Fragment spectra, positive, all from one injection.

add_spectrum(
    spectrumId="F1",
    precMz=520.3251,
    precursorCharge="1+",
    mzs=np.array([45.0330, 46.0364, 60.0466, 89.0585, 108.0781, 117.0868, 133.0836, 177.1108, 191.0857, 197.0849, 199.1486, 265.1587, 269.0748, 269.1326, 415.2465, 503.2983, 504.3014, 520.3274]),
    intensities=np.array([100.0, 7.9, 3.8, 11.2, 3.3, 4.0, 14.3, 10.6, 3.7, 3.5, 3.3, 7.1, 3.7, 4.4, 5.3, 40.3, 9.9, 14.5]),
    annotation=["C2H5O+", "", "", "C4H9O2+", "", "", "C6H13O3+", "C8H17O4+", "", "", "", "C19H21O+", "", "", "", "C22H47O12+ (NH3 lost)", "", "C22H50NO12+ precursor"]
)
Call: Tentatively undecaethylene glycol, OCCOCCOCCOCCOCCOCCOCCOCCOCCOCCOCCO (C22H46O12, [M+NH4]+). RT 432 s. Collision energy 20.
Chance of each structure for C22H46O12 [M+NH4]+: undecaethylene glycol, OCCOCCOCCOCCOCCOCCOCCOCCOCCOCCOCCO 0.60; not listed 0.40

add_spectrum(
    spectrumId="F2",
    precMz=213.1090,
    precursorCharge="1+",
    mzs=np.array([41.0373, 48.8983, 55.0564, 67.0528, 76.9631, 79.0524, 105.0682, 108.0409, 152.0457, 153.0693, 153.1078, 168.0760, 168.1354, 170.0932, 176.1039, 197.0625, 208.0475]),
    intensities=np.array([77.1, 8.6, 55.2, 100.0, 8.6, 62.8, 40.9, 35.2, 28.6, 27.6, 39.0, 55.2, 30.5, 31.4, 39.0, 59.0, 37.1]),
    annotation=["C3H5+", "", "", "C5H7+", "", "C6H7+", "C8H9+", "", "", "", "", "", "", "", "", "", ""]
)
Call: Tentative composition C11H17O4+. A better scan would help confirm this. RT 426 s. Collision energy 20.

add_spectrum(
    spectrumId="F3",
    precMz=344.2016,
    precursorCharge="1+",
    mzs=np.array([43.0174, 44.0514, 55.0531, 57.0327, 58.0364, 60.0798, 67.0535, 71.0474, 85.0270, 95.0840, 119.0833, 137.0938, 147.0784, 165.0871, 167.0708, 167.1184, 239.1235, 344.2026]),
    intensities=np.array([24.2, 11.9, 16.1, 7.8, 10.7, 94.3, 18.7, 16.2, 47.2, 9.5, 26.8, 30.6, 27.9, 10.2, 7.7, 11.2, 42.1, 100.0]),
    annotation=["C2H3O+", "", "C4H7+", "C3H5O+", "", "C3H10N+", "C5H7+", "C4H7O+", "C4H5O2+", "C7H11+", "C9H11+", "C9H13O+", "C10H11O+", "", "C9H11O3+", "", "", "C17H30NO6+ precursor"]
)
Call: Tentatively the lipid CAR 10:2;O2 (C17H29NO6, [M+H]+). RT 430 s. Collision energy 20.

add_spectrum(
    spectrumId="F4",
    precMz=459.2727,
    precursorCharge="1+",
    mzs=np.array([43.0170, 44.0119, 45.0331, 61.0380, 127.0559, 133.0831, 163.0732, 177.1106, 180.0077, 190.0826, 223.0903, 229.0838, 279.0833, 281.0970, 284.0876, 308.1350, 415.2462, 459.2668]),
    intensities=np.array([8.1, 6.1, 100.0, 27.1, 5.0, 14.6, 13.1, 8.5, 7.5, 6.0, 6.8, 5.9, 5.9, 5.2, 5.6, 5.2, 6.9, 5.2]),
    annotation=["C2H3O+", "", "C2H5O+", "", "", "", "C10H11O2+", "C8H17O4+", "", "", "", "C14H13O3+", "", "", "", "", "", ""]
)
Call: Tentatively decaethylene glycol, OCCOCCOCCOCCOCCOCCOCCOCCOCCOCCO or a related isomer (C20H42O11, [M+H]+). A better scan would help confirm this. RT 425 s. Collision energy 20.
Chance of each structure for C20H42O11 [M+H]+: decaethylene glycol, OCCOCCOCCOCCOCCOCCOCCOCCOCCOCCO 0.35; not listed 0.65

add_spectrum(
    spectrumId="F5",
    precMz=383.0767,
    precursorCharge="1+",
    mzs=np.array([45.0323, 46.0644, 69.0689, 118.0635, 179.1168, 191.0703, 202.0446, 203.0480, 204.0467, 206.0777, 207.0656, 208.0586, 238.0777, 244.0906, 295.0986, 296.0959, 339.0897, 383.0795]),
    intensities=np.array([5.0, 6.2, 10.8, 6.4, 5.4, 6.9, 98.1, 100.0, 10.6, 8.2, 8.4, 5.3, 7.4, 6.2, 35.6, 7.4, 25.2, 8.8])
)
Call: Neutral losses: CO2 to 339.0897. Low-mass fragments fit 69.0689 C5H9+, 46.0644 C2H8N+, 45.0323 C2H5O+. Ranked ion formulas (unconfirmed): C12H16N4NaO9+ (100% of fragment height); C17H15F3N2O3P+ (100% of fragment height). RT 425 s. Collision energy 20.

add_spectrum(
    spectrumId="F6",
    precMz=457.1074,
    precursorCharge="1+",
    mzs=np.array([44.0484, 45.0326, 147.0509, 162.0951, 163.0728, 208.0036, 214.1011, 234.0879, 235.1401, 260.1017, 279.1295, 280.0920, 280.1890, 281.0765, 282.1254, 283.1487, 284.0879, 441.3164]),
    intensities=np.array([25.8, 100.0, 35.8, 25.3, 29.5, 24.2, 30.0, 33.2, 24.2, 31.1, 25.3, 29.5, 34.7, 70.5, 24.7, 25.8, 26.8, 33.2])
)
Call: Neutral losses: C6H8O6 to 281.0765. Low-mass fragments fit 45.0326 C2H5O+, 44.0484 C2H6N+. RT 428 s. Collision energy 20.

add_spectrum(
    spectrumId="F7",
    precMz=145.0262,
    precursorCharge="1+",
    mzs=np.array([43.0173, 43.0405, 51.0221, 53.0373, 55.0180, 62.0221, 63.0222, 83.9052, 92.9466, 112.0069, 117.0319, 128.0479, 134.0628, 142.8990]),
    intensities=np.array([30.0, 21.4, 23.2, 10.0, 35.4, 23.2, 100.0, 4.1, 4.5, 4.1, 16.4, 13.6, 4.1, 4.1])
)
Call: The ion is C9H5O2+. Possibly formed in the source. RT 430 s. Collision energy 20.

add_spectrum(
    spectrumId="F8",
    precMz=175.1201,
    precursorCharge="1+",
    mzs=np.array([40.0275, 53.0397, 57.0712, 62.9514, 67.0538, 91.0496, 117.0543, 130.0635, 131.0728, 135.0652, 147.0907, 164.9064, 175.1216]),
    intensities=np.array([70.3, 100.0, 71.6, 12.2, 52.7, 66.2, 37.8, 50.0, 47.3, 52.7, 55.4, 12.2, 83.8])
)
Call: Neutral losses: C2H7N to 130.0635. Low-mass fragments fit 57.0712 C4H9+, 53.0397 C4H5+. RT 427 s. Collision energy 20.

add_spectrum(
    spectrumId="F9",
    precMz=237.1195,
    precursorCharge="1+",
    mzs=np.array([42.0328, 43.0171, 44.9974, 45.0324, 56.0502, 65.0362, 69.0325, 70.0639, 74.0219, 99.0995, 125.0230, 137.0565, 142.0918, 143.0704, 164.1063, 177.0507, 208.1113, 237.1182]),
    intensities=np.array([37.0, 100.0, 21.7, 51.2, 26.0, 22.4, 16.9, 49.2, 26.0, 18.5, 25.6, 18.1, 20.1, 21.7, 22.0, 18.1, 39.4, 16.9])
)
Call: Low-mass fragments fit 74.0219 C2H4NO2+, 70.0639 C4H8N+, 56.0502 C3H6N+, 45.0324 C2H5O+, 43.0171 C2H3O+, 42.0328 C2H4N+. Ranked ion formulas (unconfirmed): C12H17N2O3+ (73% of fragment height). RT 427 s. Collision energy 20.

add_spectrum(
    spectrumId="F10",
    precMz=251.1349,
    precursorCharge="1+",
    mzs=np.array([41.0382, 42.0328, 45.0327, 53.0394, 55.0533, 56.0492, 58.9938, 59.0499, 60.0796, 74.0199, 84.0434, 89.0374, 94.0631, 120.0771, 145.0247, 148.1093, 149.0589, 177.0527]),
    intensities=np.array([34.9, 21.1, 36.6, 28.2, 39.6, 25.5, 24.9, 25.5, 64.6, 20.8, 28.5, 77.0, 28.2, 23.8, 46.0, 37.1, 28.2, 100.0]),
    annotation=["C3H5+", "C2H4N+", "C2H5O+", "C4H5+", "C4H7+", "C3H6N+", "", "C3H7O+", "C3H10N+", "", "C4H6NO+", "C7H5+", "C6H8N+", "", "", "", "C9H9O2+", "C10H9O3+ (C3H10N2 lost)"]
)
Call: Likely formula C13H18N2O3 ([M+H]+, ion C13H19N2O3+). A better scan would help confirm this. RT 427 s. Collision energy 20.
Chance of each structure for C13H18N2O3 [M+H]+: COc1cc(C=CC(=O)NCCCN)ccc1O 0.34; not listed 0.66

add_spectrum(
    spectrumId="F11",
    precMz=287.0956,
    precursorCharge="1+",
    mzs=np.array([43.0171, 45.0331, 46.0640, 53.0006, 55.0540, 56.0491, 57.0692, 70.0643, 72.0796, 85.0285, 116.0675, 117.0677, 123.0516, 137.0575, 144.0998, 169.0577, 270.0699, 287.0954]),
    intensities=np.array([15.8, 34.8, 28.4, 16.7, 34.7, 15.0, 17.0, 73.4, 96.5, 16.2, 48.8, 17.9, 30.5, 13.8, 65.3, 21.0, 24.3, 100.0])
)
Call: Neutral losses: NH3 to 270.0699. Low-mass fragments fit 85.0285 C4H5O2+, 72.0796 C4H10N+, 70.0643 C4H8N+, 57.0692 C4H9+, 56.0491 C3H6N+, 55.0540 C4H7+, 46.0640 C2H8N+, 45.0331 C2H5O+, 43.0171 C2H3O+. RT 426 s. Collision energy 20.

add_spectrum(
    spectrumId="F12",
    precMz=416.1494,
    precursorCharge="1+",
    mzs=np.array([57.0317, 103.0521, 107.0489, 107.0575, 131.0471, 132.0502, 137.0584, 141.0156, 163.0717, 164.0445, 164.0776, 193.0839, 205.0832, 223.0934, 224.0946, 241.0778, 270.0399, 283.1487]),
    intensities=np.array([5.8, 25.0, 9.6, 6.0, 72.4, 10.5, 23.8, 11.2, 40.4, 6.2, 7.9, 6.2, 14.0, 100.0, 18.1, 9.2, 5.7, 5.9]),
    annotation=["C3H5O+", "C8H7+", "C7H7O+", "", "C9H7O+", "", "C8H9O2+", "C6H5O4+", "", "", "", "C11H13O3+", "C12H13O3+", "C12H15O4+", "", "", "", ""]
)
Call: Likely formula C18H22O10 ([M+NH4]+, ion C18H26NO10+). Class: Organooxygen compounds. A better scan would help confirm this. RT 424 s. Collision energy 20.
Chance of each structure for C18H22O10 [M+NH4]+: COc1cc(CC2CCC(=O)O2)ccc1OC1OC(C(=O)O)C(O)C(O)C1O 0.22; COc1ccc(CC2CCC(=O)O2)cc1OC1OC(C(=O)O)C(O)C(O)C1O 0.07; not listed 0.71

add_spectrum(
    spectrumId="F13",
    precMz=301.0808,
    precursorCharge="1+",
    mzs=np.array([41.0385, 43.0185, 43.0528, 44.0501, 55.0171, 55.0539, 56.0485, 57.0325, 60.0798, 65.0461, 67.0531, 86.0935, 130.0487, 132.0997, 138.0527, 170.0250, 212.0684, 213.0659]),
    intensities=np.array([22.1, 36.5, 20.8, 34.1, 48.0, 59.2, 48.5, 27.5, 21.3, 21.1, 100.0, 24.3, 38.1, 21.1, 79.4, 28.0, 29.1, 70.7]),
    annotation=["C3H5+", "C2H3O+", "C3H7+", "C2H6N+", "C3H3O+", "C4H7+", "C3H6N+", "C3H5O+", "C3H10N+", "", "C5H7+", "", "C5H8NO3+", "C6H14NO2+", "C7H8NO2+", "C7H8NO2S+", "", ""]
)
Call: Tentative composition C12H17N2O5S+. A better scan would help confirm this. RT 430 s. Collision energy 20.

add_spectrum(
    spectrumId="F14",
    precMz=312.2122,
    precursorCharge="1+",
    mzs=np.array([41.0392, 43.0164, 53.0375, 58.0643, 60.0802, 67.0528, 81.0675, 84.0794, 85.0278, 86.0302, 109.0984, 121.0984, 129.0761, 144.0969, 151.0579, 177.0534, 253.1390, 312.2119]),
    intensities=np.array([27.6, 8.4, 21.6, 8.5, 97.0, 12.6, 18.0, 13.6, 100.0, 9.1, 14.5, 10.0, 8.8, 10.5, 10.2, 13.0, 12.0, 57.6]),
    annotation=["C3H5+", "C2H3O+", "C4H5+", "C3H8N+", "C3H10N+", "C5H7+", "", "C5H10N+", "C4H5O2+", "", "", "", "", "", "", "", "", "C17H30NO4+ precursor"]
)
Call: The ion is C17H30NO4+. Class: Fatty Acyls. A better scan would help confirm this. RT 430 s. Collision energy 20.

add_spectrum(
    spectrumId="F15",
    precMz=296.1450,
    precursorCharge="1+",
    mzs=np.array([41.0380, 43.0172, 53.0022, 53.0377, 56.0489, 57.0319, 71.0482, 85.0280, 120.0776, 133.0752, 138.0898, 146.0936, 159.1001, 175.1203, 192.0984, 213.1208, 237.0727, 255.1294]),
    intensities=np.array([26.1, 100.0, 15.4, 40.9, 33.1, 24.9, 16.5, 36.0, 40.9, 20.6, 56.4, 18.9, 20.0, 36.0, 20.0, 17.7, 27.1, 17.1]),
    annotation=["C3H5+", "C2H3O+", "C3HO+", "C4H5+", "C3H6N+", "C3H5O+", "C4H7O+", "C4H5O2+", "", "", "C8H12NO+", "", "C8H15O3+", "", "", "", "C12H13O5+ (C3H9N lost)", ""]
)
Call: Tentative composition C15H22NO5+. A better scan would help confirm this. The spectrum may be mixed. RT 431 s. Collision energy 20.

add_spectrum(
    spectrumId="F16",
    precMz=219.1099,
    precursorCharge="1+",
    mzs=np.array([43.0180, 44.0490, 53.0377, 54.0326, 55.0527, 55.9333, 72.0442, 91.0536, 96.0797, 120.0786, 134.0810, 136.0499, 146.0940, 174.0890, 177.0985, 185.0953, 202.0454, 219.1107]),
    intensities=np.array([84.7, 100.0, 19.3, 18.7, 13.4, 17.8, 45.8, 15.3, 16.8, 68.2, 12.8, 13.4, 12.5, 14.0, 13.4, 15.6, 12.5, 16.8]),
    annotation=["C2H3O+", "C2H6N+", "C4H5+", "C3H4N+", "C4H7+", "", "C3H6NO+", "C7H7+", "C6H10N+", "C8H10N+ (C4H5NO2 lost)", "", "", "C10H12N+ (C2H3NO2 lost)", "C11H12NO+ (CH3NO lost)", "", "", "", "C12H15N2O2+ precursor"]
)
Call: Tentative composition C12H15N2O2+. A better scan would help confirm this. RT 429 s. Collision energy 20.

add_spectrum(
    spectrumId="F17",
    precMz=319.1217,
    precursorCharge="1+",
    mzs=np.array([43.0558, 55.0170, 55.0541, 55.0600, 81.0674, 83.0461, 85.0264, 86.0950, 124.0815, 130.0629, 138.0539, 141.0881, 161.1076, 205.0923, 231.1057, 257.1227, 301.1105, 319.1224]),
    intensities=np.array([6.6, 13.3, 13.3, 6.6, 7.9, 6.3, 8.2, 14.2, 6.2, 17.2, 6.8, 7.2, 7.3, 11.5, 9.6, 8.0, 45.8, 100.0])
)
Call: Neutral losses: H2O to 301.1105. Low-mass fragments fit 86.0950 C5H12N+, 55.0541 C4H7+, 55.0170 C3H3O+, 43.0558 C3H7+. RT 430 s. Collision energy 20.

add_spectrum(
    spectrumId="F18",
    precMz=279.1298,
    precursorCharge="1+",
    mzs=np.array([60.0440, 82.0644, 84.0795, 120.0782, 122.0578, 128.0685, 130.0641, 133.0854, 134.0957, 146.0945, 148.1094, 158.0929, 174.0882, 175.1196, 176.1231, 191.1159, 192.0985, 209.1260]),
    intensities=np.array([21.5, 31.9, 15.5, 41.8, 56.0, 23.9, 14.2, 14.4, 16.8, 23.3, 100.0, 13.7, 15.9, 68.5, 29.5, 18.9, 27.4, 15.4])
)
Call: Low-mass fragments fit 84.0795 C5H10N+, 60.0440 C2H6NO+. Ranked ion formulas (unconfirmed): C14H19N2O4+ (90% of fragment height). RT 429 s. Collision energy 20.

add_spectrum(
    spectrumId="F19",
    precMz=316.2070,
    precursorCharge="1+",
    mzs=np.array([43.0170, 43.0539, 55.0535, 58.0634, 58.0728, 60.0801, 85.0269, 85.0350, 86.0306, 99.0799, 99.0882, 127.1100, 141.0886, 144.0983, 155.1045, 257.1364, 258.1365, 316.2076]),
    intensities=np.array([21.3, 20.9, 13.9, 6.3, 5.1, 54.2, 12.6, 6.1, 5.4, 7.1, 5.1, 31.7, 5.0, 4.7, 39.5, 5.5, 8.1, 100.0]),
    annotation=["C2H3O+", "C3H7+", "C4H7+", "C3H8N+", "", "C3H10N+", "C4H5O2+", "", "", "C6H11O+", "", "C8H15O+", "C8H13O2+", "", "C9H15O2+", "C13H21O5+ (C3H9N lost)", "", "C16H30NO5+ precursor"]
)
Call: Likely the lipid CAR 9:1;O (C16H29NO5, [M+H]+). RT 430 s. Collision energy 20.

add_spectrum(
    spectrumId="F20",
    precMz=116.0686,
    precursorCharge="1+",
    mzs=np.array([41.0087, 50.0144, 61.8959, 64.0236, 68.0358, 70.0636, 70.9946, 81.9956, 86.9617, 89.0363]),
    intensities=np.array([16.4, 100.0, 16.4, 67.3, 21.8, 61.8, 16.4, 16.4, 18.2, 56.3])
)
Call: The ion is C5H10NO2+. A better scan would help confirm this. Much of the strong signal is not assigned to this ion. RT 424 s. Collision energy 20.

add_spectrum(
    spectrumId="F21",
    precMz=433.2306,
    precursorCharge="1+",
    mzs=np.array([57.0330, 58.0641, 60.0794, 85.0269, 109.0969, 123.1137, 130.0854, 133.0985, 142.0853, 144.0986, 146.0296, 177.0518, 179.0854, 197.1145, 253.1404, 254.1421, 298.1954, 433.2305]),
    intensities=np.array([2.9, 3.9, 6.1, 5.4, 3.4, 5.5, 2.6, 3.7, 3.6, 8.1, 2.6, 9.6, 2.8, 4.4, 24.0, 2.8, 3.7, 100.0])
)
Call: Low-mass fragments fit 60.0794 C3H10N+, 58.0641 C3H8N+, 57.0330 C3H5O+. RT 431 s. Collision energy 20.

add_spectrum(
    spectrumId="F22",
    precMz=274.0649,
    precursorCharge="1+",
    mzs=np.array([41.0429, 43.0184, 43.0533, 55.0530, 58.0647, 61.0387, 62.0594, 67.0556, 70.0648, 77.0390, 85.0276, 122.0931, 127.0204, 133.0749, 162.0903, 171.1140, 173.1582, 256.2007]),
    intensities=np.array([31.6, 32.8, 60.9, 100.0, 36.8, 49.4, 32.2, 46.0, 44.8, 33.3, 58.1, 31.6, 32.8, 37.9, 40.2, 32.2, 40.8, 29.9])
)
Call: The ion is C12H13NNaO5+. This ion alone may not settle the call. RT 431 s. Collision energy 20.

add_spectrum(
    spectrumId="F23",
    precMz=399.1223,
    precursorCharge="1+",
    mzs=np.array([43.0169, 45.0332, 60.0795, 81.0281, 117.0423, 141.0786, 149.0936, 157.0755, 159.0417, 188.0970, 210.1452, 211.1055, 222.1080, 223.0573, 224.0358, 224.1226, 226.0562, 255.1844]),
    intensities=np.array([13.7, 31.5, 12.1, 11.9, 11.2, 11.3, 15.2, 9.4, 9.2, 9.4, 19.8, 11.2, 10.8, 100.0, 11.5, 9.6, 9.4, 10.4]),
    annotation=["C2H3O+", "C2H5O+", "", "", "", "", "C10H13O+", "", "C10H7O2+", "", "", "", "", "C11H11O5+", "", "", "", ""]
)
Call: Tentative composition C18H23O10+. This ion alone may not settle the call. RT 424 s. Collision energy 20.

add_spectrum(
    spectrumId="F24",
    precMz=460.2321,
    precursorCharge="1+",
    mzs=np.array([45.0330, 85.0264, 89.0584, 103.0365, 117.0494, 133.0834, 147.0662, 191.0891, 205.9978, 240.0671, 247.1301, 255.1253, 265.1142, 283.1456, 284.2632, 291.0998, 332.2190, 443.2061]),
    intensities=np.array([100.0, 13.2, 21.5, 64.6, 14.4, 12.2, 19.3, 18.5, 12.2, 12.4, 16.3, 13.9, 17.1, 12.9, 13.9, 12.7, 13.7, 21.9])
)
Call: Neutral losses: NH3 to 443.2061. Low-mass fragments fit 89.0584 C4H9O2+, 45.0330 C2H5O+. RT 428 s. Collision energy 20.

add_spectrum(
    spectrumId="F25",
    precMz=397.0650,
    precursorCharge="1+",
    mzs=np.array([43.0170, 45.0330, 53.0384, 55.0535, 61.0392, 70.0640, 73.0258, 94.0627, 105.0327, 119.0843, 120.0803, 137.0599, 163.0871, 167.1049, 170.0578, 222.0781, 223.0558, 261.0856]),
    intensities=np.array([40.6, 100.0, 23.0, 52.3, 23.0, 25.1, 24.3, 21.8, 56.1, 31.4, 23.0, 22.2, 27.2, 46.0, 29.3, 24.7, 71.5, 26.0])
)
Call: Low-mass fragments fit 70.0640 C4H8N+, 55.0535 C4H7+, 45.0330 C2H5O+, 43.0170 C2H3O+. RT 425 s. Collision energy 20.

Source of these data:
Source: Homo sapiens
Instrument: Bruker TIMS tof MS
This injection: material: urine; extract: FASP filtrate; sample source: Urine; factor: Metabolite peak Area; chromatography: Reversed phase; Bruker Intensity Solo 1.8 C18-2 (2.1 × 100 mm 1.8 μm 90 Å)
Data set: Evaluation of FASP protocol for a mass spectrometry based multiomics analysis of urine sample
